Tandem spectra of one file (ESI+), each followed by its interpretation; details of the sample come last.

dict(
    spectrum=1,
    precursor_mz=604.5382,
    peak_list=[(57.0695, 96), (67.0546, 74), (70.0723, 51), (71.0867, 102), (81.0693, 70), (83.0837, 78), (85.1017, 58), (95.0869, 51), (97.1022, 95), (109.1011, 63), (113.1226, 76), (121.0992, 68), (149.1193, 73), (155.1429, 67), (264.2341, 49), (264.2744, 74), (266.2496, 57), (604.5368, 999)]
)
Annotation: Small ions: 109.1011 C8H13+, 97.1022 C7H13+, 85.1017 C6H13+, 81.0693 C6H9+, 67.0546 C5H7+, 57.0695 C4H9+.

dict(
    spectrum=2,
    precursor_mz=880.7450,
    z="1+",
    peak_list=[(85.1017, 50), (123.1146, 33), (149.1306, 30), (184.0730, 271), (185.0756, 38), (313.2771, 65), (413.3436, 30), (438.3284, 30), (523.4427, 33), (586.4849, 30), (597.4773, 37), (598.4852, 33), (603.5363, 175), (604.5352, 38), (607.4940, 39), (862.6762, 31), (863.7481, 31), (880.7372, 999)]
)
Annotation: Small ions: 85.1017 C6H13+.

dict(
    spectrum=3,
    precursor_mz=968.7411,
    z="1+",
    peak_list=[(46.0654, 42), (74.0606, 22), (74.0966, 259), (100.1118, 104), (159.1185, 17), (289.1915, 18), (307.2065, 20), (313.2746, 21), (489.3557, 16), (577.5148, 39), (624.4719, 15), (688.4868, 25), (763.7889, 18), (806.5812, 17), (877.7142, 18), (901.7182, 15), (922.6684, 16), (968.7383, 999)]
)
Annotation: Small ions: 100.1118 C6H14N+, 74.0966 C4H12N+, 74.0606 C3H8NO+, 46.0654 C2H8N+.

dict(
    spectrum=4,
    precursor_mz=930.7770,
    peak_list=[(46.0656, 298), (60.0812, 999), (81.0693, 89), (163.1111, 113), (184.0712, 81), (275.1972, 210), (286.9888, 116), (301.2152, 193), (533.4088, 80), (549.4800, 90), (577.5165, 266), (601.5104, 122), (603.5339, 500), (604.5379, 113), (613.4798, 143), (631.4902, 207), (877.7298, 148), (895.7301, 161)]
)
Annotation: Small ions: 81.0693 C6H9+, 60.0812 C3H10N+, 46.0656 C2H8N+.

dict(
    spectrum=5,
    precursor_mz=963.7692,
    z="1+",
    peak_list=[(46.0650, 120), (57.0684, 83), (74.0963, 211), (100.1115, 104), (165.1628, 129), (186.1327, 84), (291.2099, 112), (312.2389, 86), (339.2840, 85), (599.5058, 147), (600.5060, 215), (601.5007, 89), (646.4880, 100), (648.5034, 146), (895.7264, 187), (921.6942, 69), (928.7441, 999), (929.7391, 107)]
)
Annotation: Small ions: 100.1115 C6H14N+, 74.0963 C4H12N+, 46.0650 C2H8N+.

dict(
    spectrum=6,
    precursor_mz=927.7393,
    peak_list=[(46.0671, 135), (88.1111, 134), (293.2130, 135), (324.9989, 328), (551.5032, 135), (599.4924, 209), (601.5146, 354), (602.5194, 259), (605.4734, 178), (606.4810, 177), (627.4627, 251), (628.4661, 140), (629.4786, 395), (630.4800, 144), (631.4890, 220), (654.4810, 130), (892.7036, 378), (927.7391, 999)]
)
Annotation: Mass differences fit H2O + NH3 to 892.7036. Small ions: 88.1111 C5H14N+.

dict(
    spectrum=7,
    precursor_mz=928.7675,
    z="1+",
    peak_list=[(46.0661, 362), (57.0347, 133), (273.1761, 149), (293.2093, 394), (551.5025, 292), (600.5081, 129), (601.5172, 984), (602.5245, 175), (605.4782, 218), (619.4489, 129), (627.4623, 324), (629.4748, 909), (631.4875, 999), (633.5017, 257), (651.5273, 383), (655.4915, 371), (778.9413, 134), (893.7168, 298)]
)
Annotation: Small ions: 57.0347 C3H5O+, 46.0661 C2H8N+.

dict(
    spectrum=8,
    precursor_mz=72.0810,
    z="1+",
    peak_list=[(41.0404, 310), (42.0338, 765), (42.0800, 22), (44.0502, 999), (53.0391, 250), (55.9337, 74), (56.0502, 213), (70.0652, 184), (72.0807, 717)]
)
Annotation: Ion formula probably C4H10N+. (p = 0.59).
Peak formulas, by exact mass: 72.0807: C4H10N+ precursor; 56.0502: C3H6N+ (CH4 lost); 44.0502: C2H6N+ (C2H4 lost); 42.0338: C2H4N+ (C2H6 lost)

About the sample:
Organism: Homo sapiens
Mass spectrometer: 6545 Q-TOF LC/MS
Study: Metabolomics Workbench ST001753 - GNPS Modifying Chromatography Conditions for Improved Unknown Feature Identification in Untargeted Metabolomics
Keywords: GNPS
Accession: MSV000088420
